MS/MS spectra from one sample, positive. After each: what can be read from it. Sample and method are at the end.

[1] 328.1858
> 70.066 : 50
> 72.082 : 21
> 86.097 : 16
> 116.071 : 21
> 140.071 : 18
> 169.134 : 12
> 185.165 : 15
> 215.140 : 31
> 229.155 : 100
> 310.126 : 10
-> Best ion formula, uncertain: C15H26N3O5+. This ion alone may not settle the call. Elutes at 7.1 min.
Peak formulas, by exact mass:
  m/z 70.066 C4H8N+
  m/z 72.082 C4H10N+
  m/z 86.097 C5H12N+
  m/z 116.071 C5H10NO2+
  m/z 140.071 C7H10NO2+
  m/z 169.134 C9H17N2O+
  m/z 185.165 C10H21N2O+
  m/z 215.140 C10H19N2O3+
  m/z 229.155 C11H21N2O3+ (loss of C4H5NO2)

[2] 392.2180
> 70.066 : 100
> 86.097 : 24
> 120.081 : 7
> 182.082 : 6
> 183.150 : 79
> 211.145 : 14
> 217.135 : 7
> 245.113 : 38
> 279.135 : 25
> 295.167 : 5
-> Tentatively Pro-Leu-Tyr, CC(C)CC(NC(=O)C1CCCN1)C(=O)NC(Cc1ccc(O)cc1)C(=O)O or a related isomer (C20H29N3O5, [M+H]+). Elutes at 7.1 min.
Possible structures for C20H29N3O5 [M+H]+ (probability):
  Pro-Ile-Tyr, CCC(C)C(NC(=O)C1CCCN1)C(=O)NC(Cc1ccc(O)cc1)C(=O)O (25%)
  Pro-Leu-Tyr, CC(C)CC(NC(=O)C1CCCN1)C(=O)NC(Cc1ccc(O)cc1)C(=O)O (6%)
  not listed (69%)
Peak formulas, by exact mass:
  m/z 70.066 C4H8N+
  m/z 86.097 C5H12N+
  m/z 120.081 C8H10N+
  m/z 182.082 C9H12NO3+
  m/z 183.150 C10H19N2O+
  m/z 211.145 C11H19N2O2+
  m/z 217.135 C13H17N2O+
  m/z 245.113 C10H17N2O5+
  m/z 279.135 C14H19N2O4+
  m/z 295.167 C15H23N2O4+ (loss of C5H7NO)

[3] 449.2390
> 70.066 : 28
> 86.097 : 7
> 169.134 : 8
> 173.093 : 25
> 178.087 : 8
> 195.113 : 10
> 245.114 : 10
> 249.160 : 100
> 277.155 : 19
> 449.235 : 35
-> Ion C22H33N4O6+, likely [M+H]+ of C22H32N4O6; structure open. Elutes at 7.1 min.
Peak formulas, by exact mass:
  m/z 70.066 C4H8N+
  m/z 86.097 C5H12N+
  m/z 169.134 C9H17N2O+
  m/z 173.093 C7H13N2O3+
  m/z 178.087 C10H12NO2+
  m/z 195.113 C10H15N2O2+
  m/z 245.114 C10H17N2O5+
  m/z 249.160 C14H21N2O2+
  m/z 277.155 C15H21N2O3+

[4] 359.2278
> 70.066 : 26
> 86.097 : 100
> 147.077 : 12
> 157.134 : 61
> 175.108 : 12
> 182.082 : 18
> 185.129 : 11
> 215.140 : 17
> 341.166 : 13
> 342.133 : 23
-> Best ion formula, uncertain: C16H31N4O5+. A better scan would help confirm this. Elutes at 7.1 min.
Possible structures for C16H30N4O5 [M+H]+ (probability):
  CC(C)CC(N)C(=O)NC(C)C(=O)NCC(=O)NC(C(=O)O)C(C)C (11%)
  not listed (89%)
Peak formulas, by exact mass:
  m/z 70.066 C4H8N+
  m/z 86.097 C5H12N+
  m/z 147.077 C5H11N2O3+
  m/z 157.134 C8H17N2O+
  m/z 175.108 C7H15N2O3+
  m/z 182.082 C9H12NO3+
  m/z 185.129 C9H17N2O2+
  m/z 215.140 C10H19N2O3+

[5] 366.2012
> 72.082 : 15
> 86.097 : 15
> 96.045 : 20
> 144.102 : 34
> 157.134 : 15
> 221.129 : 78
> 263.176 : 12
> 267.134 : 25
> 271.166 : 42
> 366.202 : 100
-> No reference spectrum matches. Formula: undetermined. Fragments with one fitting formula: 157.134 C8H17N2O+, 144.102 C7H14NO2+, 96.045 C5H6NO+, 86.097 C5H12N+, 72.082 C4H10N+. Elutes at 7.2 min.

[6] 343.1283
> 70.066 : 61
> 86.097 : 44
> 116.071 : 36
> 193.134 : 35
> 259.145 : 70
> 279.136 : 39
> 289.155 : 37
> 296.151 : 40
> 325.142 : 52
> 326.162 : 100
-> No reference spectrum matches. Formula: undetermined. Fragments with one fitting formula: 116.071 C5H10NO2+, 86.097 C5H12N+. Elutes at 7.1 min.

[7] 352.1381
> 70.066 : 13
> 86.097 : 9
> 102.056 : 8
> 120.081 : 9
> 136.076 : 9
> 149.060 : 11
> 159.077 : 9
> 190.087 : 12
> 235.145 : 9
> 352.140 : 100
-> Best ion formula, uncertain: C17H22NO7+. A better scan would help confirm this. Elutes at 7.1 min.
Peak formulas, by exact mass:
  m/z 70.066 C4H8N+
  m/z 86.097 C5H12N+
  m/z 102.056 C4H8NO2+
  m/z 120.081 C8H10N+
  m/z 136.076 C8H10NO+
  m/z 149.060 C9H9O2+
  m/z 190.087 C11H12NO2+
  m/z 352.140 C17H22NO7+ (precursor)

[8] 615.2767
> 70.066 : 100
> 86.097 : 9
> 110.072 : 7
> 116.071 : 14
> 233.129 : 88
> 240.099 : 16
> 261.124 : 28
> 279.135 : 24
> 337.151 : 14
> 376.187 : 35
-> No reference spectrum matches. Tentative formulas, best first: C29H39N6O9+, score 0.08. Fragments with one fitting formula: 116.071 C5H10NO2+, 110.072 C5H8N3+, 86.097 C5H12N+, 70.066 C4H8N+. Elutes at 7.2 min.

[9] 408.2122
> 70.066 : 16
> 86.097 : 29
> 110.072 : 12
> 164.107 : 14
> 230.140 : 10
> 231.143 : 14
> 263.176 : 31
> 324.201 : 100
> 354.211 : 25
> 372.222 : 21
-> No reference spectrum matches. Formula: undetermined. Fragments with one fitting formula: 164.107 C10H14NO+, 110.072 C5H8N3+, 86.097 C5H12N+, 70.066 C4H8N+. Elutes at 7.1 min.

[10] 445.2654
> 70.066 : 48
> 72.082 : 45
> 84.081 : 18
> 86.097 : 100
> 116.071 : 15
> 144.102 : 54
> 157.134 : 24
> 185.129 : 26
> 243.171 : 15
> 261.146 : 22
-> Best ion formula, uncertain: C20H37N4O7+. Elutes at 7.1 min.
Peak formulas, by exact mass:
  m/z 70.066 C4H8N+
  m/z 72.082 C4H10N+
  m/z 84.081 C5H10N+
  m/z 86.097 C5H12N+
  m/z 116.071 C5H10NO2+
  m/z 144.102 C7H14NO2+
  m/z 157.134 C8H17N2O+
  m/z 185.129 C9H17N2O2+
  m/z 243.171 C12H23N2O3+
  m/z 261.146 C11H21N2O5+

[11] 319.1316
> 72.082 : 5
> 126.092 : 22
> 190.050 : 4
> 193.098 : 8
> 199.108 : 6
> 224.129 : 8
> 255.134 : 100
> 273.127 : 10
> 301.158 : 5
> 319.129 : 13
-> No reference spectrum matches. Tentative formulas, best first: C13H23N2O5S+, score 0.85. If right, neutral C13H22N2O5S, [M+H]+. If C13H23N2O5S+: fragment formulas: 273.127 C12H21N2O3S+, 255.134 C12H19N2O4+, 224.129 C12H18NO3+, 199.108 C9H15N2O3+, 193.098 C10H13N2O2+, 190.050 C10H8NO3+, 126.092 C7H12NO+, 72.082 C4H10N+. Elutes at 7.2 min.

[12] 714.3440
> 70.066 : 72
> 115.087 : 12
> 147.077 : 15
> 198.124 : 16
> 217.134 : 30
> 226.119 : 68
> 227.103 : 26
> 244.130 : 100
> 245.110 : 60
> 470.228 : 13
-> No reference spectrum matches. Formula: undetermined. Fragments with one fitting formula: 147.077 C5H11N2O3+, 115.087 C5H11N2O+, 70.066 C4H8N+. Elutes at 7.2 min.

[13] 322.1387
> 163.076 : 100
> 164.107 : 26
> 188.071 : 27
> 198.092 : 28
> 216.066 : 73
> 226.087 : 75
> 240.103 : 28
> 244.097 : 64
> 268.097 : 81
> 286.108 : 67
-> Likely calcium adduct ion: CaC15H26N2OS+. Elutes at 7.1 min.

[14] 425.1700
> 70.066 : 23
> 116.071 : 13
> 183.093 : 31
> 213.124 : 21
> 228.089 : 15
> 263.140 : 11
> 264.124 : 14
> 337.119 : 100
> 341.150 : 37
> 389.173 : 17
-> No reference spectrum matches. Tentative formulas, best first: C23H25N2O6+, score 0.72. If right, neutral C23H24N2O6, [M+H]+. If C23H25N2O6+: fragments: 341.150 C19H21N2O4+, 337.119 C19H17N2O4+, 264.124 C14H18NO4+, 263.140 C14H19N2O3+, 213.124 C10H17N2O3+, 183.093 C12H11N2+, 116.071 C5H10NO2+, 70.066 C4H8N+. Elutes at 7.2 min.

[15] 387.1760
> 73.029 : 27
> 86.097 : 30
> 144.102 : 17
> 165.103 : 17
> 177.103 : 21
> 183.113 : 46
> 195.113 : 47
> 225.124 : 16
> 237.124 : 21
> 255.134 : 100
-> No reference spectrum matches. Tentative formulas, best first: C17H27N2O8+, score 0.59. If C17H27N2O8+: fragment formulas: 255.134 C12H19N2O4+, 237.124 C12H17N2O3+, 225.124 C11H17N2O3+, 195.113 C10H15N2O2+, 183.113 C9H15N2O2+, 177.103 C10H13N2O+, 165.103 C9H13N2O+, 144.102 C7H14NO2+, 86.097 C5H12N+, 73.029 C3H5O2+. Neutral losses: C5H8O4 to 255.134, C6H10O5 to 225.124. Elutes at 7.2 min.

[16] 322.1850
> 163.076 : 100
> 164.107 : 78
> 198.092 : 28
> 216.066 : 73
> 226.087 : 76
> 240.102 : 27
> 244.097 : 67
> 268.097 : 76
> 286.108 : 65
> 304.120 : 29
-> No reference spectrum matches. Formula: undetermined. Fragments with one fitting formula: 164.107 C10H14NO+. Elutes at 7.1 min.

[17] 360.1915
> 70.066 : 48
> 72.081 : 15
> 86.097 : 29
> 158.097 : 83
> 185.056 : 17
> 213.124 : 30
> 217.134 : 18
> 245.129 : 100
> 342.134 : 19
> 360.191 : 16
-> Ion C19H26N3O4+, likely [M+H]+ of C19H25N3O4; structure open. Elutes at 7.2 min.
Peak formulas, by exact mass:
  m/z 70.066 C4H8N+
  m/z 72.081 C4H10N+
  m/z 86.097 C5H12N+
  m/z 158.097 C11H12N+
  m/z 185.056 C7H9N2O4+
  m/z 213.124 C10H17N2O3+
  m/z 217.134 C13H17N2O+
  m/z 245.129 C14H17N2O2+
  m/z 360.191 C19H26N3O4+ (precursor)

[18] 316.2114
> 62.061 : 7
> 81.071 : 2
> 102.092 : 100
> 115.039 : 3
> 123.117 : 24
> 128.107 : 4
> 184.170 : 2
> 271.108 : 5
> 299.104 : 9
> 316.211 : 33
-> Ion C16H30NO5+, likely [M+H]+ of C16H29NO5; structure open. Elutes at 7.1 min.
Possible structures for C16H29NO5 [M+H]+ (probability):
  COC(=O)CCC(=O)OCCN1C(C)(C)CC(O)CC1(C)C (11%)
  CC1(C)CC(OC(=O)CCCC(=O)O)CC(C)(C)N1CCO (in silico) (3%)
  COC(=O)CCC(=O)OC1CC(C)(C)N(CCO)C(C)(C)C1 (in silico) (3%)
  not listed (83%)
Peak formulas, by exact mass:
  m/z 62.061 C2H8NO+
  m/z 102.092 C5H12NO+
  m/z 123.117 C9H15+
  m/z 316.211 C16H30NO5+ (precursor)

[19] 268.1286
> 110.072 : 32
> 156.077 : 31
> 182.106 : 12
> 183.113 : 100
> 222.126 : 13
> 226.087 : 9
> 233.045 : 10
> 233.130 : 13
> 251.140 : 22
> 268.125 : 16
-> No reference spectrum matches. Tentative formulas, best first: C12H18N3O4+, score 0.88. If right, neutral C12H17N3O4, [M+H]+. If C12H18N3O4+: fragments: 183.113 C9H15N2O2+, 156.077 C6H10N3O2+, 110.072 C5H8N3+. Elutes at 7.1 min.

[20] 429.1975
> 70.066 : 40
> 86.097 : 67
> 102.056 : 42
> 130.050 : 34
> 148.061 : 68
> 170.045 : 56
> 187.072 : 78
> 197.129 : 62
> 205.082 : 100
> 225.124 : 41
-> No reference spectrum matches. Tentative formulas, best first: C18H29N4O8+, score 0.30. Fragments with one fitting formula: 148.061 C5H10NO4+, 130.050 C5H8NO3+, 102.056 C4H8NO2+, 86.097 C5H12N+, 70.066 C4H8N+. Elutes at 7.2 min.

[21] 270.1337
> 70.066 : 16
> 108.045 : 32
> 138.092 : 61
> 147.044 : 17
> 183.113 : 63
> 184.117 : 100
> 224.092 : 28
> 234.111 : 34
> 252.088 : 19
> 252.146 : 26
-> Best ion formula, uncertain: C13H20NO5+. A better scan would help confirm this. Elutes at 7.1 min.

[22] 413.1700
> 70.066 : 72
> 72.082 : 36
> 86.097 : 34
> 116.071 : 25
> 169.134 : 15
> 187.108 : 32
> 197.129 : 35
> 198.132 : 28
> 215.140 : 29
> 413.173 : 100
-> Best ion formula, uncertain: C22H25N2O6+. This ion alone may not settle the call. Elutes at 7.1 min.
Peak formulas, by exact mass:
  m/z 70.066 C4H8N+
  m/z 72.082 C4H10N+
  m/z 86.097 C5H12N+
  m/z 116.071 C5H10NO2+
  m/z 169.134 C9H17N2O+
  m/z 187.108 C8H15N2O3+
  m/z 197.129 C10H17N2O2+
  m/z 215.140 C10H19N2O3+
  m/z 413.173 C22H25N2O6+ (precursor)

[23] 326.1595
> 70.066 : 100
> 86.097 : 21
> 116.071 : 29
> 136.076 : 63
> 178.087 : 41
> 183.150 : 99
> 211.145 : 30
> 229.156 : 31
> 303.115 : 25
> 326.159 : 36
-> Best ion formula, uncertain: C16H24NO6+. Elutes at 7.1 min.
Peak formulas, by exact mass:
  m/z 70.066 C4H8N+
  m/z 86.097 C5H12N+
  m/z 116.071 C5H10NO2+
  m/z 136.076 C8H10NO+
  m/z 178.087 C10H12NO2+
  m/z 326.159 C16H24NO6+ (precursor)

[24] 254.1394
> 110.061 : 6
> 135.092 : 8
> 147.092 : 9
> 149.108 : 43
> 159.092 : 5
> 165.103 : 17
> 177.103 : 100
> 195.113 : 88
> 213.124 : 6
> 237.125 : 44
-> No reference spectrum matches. Formula: undetermined. Fragments with one fitting formula: 159.092 C10H11N2+, 149.108 C9H13N2+, 147.092 C9H11N2+, 135.092 C8H11N2+, 110.061 C6H8NO+. Elutes at 7.1 min.

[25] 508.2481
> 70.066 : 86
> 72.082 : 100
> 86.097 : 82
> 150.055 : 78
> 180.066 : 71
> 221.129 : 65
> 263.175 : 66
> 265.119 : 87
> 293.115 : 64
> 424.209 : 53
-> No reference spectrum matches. Formula: undetermined. Fragments with one fitting formula: 86.097 C5H12N+, 70.066 C4H8N+. Elutes at 7.2 min.

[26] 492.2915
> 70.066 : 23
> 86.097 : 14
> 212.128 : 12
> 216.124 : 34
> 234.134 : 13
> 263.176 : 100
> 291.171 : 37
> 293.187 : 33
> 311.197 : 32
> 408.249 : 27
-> Ion C22H42N3O9+, likely [M+H]+ of C22H41N3O9; structure open. Elutes at 7.2 min.
Possible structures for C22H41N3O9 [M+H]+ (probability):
  CC(C)CC(NC(=O)C(NCC(=O)C(O)C(O)C(O)CO)C(C)C)C(=O)NC(C(=O)O)C(C)C (in silico) (12%)
  not listed (88%)
Peak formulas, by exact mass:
  m/z 70.066 C4H8N+
  m/z 86.097 C5H12N+
  m/z 212.128 C11H18NO3+
  m/z 216.124 C10H18NO4+
  m/z 234.134 C10H20NO5+
  m/z 263.176 C15H23N2O2+
  m/z 311.197 C16H27N2O4+

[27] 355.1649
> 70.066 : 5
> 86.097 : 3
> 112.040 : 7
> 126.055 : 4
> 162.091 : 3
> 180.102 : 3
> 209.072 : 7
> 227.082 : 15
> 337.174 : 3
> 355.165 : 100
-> Best ion formula, uncertain: C20H23N2O4+. Elutes at 7.1 min.
Peak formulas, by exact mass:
  m/z 70.066 C4H8N+
  m/z 86.097 C5H12N+
  m/z 112.040 C5H6NO2+
  m/z 126.055 C6H8NO2+
  m/z 180.102 C10H14NO2+
  m/z 209.072 C13H9N2O+
  m/z 227.082 C13H11N2O2+
  m/z 355.165 C20H23N2O4+ (precursor)

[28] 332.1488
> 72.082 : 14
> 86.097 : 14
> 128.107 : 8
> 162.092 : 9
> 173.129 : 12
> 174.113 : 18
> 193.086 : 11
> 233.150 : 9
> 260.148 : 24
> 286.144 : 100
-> Ion C18H22NO5+, likely [M+H]+ of C18H21NO5; structure open. Elutes at 7.2 min.
Peak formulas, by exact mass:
  m/z 72.082 C4H10N+
  m/z 86.097 C5H12N+
  m/z 128.107 C7H14NO+
  m/z 162.092 C10H12NO+
  m/z 174.113 C8H16NO3+
  m/z 193.086 C11H13O3+
  m/z 286.144 C17H20NO3+ (loss of CH2O2)

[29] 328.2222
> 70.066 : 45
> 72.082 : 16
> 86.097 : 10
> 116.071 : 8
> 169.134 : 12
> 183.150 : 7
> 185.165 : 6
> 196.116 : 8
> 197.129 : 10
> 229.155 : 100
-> Tentatively Diprotin B, CC(C)CC(NC(=O)C1CCCN1C(=O)C(N)C(C)C)C(=O)O or a related isomer (C16H29N3O4, [M+H]+). Elutes at 7.2 min.
Possible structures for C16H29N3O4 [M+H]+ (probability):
  Diprotin B, CC(C)CC(NC(=O)C1CCCN1C(=O)C(N)C(C)C)C(=O)O (30%)
  CCC(C)C(NC(=O)C1CCCN1C(=O)C(N)C(C)C)C(=O)O (11%)
  not listed (59%)
Peak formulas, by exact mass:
  m/z 70.066 C4H8N+
  m/z 72.082 C4H10N+
  m/z 86.097 C5H12N+
  m/z 116.071 C5H10NO2+
  m/z 169.134 C9H17N2O+
  m/z 183.150 C10H19N2O+
  m/z 185.165 C10H21N2O+
  m/z 197.129 C10H17N2O2+
  m/z 229.155 C11H21N2O3+ (loss of C5H9NO)

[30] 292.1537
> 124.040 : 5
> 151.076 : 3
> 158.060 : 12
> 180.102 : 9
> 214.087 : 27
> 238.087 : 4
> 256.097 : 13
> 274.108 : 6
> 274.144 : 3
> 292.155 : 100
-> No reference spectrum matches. Formula: undetermined. Neutral losses: H2O to 274.144. Fragments with one fitting formula: 124.040 C6H6NO2+. Elutes at 7.2 min.

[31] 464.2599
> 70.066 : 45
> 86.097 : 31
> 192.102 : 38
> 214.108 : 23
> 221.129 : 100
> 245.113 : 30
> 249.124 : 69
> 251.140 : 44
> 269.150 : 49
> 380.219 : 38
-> Best ion formula, uncertain: C20H38N3O9+. This spectrum alone may not be enough to confirm it. Elutes at 7.2 min.
Peak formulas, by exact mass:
  m/z 70.066 C4H8N+
  m/z 86.097 C5H12N+
  m/z 192.102 C11H14NO2+
  m/z 214.108 C10H16NO4+
  m/z 221.129 C12H17N2O2+
  m/z 249.124 C13H17N2O3+
  m/z 251.140 C13H19N2O3+
  m/z 269.150 C13H21N2O4+
  m/z 380.219 C19H30N3O5+ (loss of CH8O4)

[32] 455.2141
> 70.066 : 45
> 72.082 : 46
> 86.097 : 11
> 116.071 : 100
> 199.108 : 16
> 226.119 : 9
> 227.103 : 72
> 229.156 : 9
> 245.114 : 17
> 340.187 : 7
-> Best ion formula, uncertain: C20H31N4O8+. Elutes at 7.2 min.
Peak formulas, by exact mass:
  m/z 70.066 C4H8N+
  m/z 72.082 C4H10N+
  m/z 86.097 C5H12N+
  m/z 116.071 C5H10NO2+
  m/z 199.108 C9H15N2O3+
  m/z 226.119 C10H16N3O3+
  m/z 227.103 C10H15N2O4+
  m/z 229.156 C11H21N2O3+
  m/z 245.114 C10H17N2O5+

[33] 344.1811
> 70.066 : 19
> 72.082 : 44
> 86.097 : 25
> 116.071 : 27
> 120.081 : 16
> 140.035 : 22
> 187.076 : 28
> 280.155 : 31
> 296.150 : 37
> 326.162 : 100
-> Best ion formula, uncertain: C15H26N3O6+. Elutes at 7.1 min.
Peak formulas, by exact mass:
  m/z 70.066 C4H8N+
  m/z 72.082 C4H10N+
  m/z 86.097 C5H12N+
  m/z 116.071 C5H10NO2+
  m/z 120.081 C8H10N+
  m/z 140.035 C6H6NO3+
  m/z 187.076 C12H11O2+

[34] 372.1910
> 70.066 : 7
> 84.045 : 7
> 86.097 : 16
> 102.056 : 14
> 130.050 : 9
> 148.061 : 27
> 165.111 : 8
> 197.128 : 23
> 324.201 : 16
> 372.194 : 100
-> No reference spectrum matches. Formula: undetermined. Fragments with one fitting formula: 148.061 C5H10NO4+, 130.050 C5H8NO3+, 102.056 C4H8NO2+, 86.097 C5H12N+, 84.045 C4H6NO+, 70.066 C4H8N+. Elutes at 7.1 min.

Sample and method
Source given for the study: cereal vinegar sediment (food)
Acquired on: Q Exactive HF-X
Study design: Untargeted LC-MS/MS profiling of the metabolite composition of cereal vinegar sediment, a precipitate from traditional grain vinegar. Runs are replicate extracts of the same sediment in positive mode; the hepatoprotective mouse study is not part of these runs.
Material: cereal vinegar sediment
Method: positive mode, HSS T3, Q Exactive HF-X
Extract: 80% methanol
Project: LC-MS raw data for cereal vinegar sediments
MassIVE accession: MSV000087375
